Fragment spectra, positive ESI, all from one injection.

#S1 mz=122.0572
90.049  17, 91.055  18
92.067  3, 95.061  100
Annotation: Ion formula probably C5H9NNaO+. Another ion of the same compound would help confirm this. Some main peaks are unassigned, so the spectrum may be mixed. RT 8.7 min.

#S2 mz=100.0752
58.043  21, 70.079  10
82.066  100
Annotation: Ion formula probably C5H10NO+. (p = 0.68). RT 8.8 min.
Peaks: 82.066 C5H8N+ (H2O lost)

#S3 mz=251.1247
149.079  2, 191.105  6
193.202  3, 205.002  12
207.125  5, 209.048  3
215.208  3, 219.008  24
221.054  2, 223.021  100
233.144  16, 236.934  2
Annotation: Ion formula C12H20NaO4+; adduct and structure open. Another ion of the same compound would help confirm this. Some main peaks are unassigned, so the spectrum may be mixed. RT 9.0 min.

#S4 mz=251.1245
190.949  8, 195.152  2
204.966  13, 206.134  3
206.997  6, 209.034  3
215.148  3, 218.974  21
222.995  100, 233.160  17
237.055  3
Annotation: Ion formula probably C12H20NaO4+. Another ion of the same compound would help confirm this. Some main peaks are unassigned, so the spectrum may be mixed. RT 9.1 min.

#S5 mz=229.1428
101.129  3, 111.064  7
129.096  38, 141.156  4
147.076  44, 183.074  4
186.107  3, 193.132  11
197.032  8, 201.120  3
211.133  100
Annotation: Ion formula probably C12H21O4+. A better scan would help confirm this. (p = 0.72). RT 9.1 min.
Peaks: 211.133 C12H19O3+ (H2O lost)

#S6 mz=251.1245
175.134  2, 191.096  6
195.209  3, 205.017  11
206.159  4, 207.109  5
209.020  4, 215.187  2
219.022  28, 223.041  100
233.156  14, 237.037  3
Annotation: Ion formula C12H20NaO4+; adduct and structure open. Another ion of the same compound would help confirm this. Some main peaks are unassigned, so the spectrum may be mixed. RT 9.1 min.

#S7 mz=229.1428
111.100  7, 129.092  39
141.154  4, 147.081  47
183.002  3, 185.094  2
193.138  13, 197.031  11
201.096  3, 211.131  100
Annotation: Ion formula probably C12H21O4+. A better scan would help confirm this. (p = 0.73). RT 9.1 min.
Peaks: 129.092 C7H13O2+ | 147.081 C10H11O+ (C2H10O3 lost) | 211.131 C12H19O3+ (H2O lost)

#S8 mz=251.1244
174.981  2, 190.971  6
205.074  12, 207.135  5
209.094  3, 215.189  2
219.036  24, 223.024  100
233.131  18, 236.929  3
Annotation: Ion formula probably C12H20NaO4+. Another ion of the same compound would help confirm this. Some main peaks are unassigned, so the spectrum may be mixed. RT 9.1 min.

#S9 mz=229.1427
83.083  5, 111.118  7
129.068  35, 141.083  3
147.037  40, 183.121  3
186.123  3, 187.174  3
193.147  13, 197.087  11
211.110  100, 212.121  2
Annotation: Ion formula probably C12H21O4+. A better scan would help confirm this. Some main peaks are unassigned, so the spectrum may be mixed. RT 9.1 min.

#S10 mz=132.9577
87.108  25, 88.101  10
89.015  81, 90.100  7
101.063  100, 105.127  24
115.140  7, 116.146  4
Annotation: Reads as inorganic or metal-containing ion. A better scan would help confirm this. (p = 0.68). RT 9.1 min.

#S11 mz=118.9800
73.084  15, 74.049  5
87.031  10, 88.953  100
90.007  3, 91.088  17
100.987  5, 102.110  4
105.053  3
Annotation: Reads as inorganic or metal-containing ion. A better scan would help confirm this. (p = 0.78). RT 9.1 min.

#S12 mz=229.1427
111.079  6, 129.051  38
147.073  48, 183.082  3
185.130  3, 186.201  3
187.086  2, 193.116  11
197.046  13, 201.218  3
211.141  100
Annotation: Ion formula probably C12H21O4+. A better scan would help confirm this. Some main peaks are unassigned, so the spectrum may be mixed. RT 9.1 min.

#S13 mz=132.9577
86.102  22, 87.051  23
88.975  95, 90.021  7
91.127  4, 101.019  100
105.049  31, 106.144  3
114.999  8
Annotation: Reads as inorganic or metal-containing ion. A better scan would help confirm this. (p = 0.78). RT 9.1 min.

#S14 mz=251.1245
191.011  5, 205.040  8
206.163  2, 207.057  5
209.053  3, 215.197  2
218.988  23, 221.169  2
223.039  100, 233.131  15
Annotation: Ion formula probably C12H20NaO4+. Another ion of the same compound would help confirm this. Some main peaks are unassigned, so the spectrum may be mixed. RT 9.1 min.

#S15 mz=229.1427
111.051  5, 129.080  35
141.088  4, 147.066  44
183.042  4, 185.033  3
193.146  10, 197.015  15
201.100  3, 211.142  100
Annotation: Ion formula probably C12H21O4+. A better scan would help confirm this. Some main peaks are unassigned, so the spectrum may be mixed. RT 9.1 min.

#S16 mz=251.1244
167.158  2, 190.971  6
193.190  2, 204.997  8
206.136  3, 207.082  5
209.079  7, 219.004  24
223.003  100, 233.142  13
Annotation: Ion formula C12H20NaO4+; adduct and structure open. Another ion of the same compound would help confirm this. Some main peaks are unassigned, so the spectrum may be mixed. RT 9.1 min.

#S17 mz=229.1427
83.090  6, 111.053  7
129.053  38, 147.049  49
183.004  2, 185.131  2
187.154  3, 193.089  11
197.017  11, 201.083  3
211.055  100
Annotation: Ion formula probably C12H21O4+. A better scan would help confirm this. Some main peaks are unassigned, so the spectrum may be mixed. RT 9.1 min.

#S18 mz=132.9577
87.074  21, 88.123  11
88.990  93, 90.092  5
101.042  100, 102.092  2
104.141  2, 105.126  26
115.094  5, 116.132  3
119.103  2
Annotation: Reads as inorganic or metal-containing ion. A better scan would help confirm this. (p = 0.73). RT 9.1 min.

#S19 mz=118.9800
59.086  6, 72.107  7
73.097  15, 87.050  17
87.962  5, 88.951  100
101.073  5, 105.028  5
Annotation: Reads as inorganic or metal-containing ion. A better scan would help confirm this. (p = 0.78). RT 9.1 min.

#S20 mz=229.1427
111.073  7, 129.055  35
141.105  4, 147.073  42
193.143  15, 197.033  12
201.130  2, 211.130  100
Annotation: Ion formula probably C12H21O4+. A better scan would help confirm this. RT 9.2 min.

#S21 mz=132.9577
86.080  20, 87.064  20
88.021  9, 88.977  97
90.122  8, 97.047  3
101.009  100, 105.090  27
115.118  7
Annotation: Reads as inorganic or metal-containing ion. A better scan would help confirm this. (p = 0.72). RT 9.2 min.

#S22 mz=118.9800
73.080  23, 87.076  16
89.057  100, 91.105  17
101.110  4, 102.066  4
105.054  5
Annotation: Reads as inorganic or metal-containing ion. A better scan would help confirm this. (p = 0.78). RT 9.2 min.

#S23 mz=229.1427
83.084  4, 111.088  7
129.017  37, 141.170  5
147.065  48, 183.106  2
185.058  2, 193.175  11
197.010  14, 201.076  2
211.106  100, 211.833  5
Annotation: Ion formula C12H21O4+; adduct and structure open. A better scan would help confirm this. Some main peaks are unassigned, so the spectrum may be mixed. RT 9.2 min.

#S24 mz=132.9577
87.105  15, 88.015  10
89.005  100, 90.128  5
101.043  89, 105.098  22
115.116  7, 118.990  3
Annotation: Reads as inorganic or metal-containing ion. A better scan would help confirm this. (p = 0.76). RT 9.2 min.

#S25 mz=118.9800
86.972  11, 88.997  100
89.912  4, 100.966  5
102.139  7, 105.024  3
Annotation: Reads as inorganic or metal-containing ion. A better scan would help confirm this. (p = 0.78). RT 9.2 min.

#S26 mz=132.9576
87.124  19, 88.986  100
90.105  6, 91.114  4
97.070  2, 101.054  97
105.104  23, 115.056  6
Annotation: Reads as inorganic or metal-containing ion. A better scan would help confirm this. (p = 0.77). RT 9.2 min.

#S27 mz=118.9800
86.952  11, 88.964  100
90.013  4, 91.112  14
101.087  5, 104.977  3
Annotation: Reads as inorganic or metal-containing ion. A better scan would help confirm this. (p = 0.78). RT 9.2 min.

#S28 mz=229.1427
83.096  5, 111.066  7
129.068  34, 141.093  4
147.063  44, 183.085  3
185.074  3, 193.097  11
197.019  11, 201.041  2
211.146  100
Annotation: Ion formula C12H21O4+; adduct and structure open. A better scan would help confirm this. Some main peaks are unassigned, so the spectrum may be mixed. RT 9.2 min.

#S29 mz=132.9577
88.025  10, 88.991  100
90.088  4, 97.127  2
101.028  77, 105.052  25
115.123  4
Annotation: Reads as inorganic or metal-containing ion. A better scan would help confirm this. (p = 0.75). RT 9.2 min.

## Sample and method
Source: Homo sapiens
Instrument: LTQ Orbitrap Velos (Thermo Scientific)
Preparation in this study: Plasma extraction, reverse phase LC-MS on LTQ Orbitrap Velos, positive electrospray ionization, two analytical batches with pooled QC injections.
Material: maternal plasma
Data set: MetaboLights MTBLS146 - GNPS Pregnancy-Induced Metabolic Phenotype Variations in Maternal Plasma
Tags: Homo sapiens
Repository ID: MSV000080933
